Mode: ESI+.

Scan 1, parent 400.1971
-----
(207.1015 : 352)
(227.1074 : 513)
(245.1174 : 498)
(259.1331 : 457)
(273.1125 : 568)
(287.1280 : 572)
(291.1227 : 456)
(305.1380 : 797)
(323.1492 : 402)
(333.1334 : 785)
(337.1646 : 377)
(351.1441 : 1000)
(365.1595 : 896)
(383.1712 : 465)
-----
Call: Formula: undetermined. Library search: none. Observed at 424 s.

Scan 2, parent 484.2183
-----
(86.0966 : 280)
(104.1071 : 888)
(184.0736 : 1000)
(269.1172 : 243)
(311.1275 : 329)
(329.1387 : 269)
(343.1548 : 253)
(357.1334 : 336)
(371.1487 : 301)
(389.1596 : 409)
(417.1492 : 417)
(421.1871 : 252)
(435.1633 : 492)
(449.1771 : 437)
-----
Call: By mass alone: 104.1071 C5H14NO+, 86.0966 C5H12N+. Possible markers: 104.1071 (choline). Formula: undetermined. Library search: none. Observed at 425 s.

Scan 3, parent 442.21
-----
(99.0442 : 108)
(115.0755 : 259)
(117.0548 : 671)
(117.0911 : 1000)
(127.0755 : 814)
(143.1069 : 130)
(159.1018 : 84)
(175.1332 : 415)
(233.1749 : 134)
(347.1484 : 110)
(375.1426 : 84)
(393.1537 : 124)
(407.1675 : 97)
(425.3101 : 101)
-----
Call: By mass alone: 159.1018 C8H15O3+, 143.1069 C8H15O2+, 127.0755 C7H11O2+, 117.0911 C6H13O2+, 117.0548 C5H9O3+, 115.0755 C6H11O2+, 99.0442 C5H7O2+. Formula: undetermined. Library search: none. Observed at 424 s.

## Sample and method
Source given for the study: environmental samples
Acquired on: Q Exactive
Extract: solid-phase extraction (PPL)
Setting: coral reef, Moorea
Material: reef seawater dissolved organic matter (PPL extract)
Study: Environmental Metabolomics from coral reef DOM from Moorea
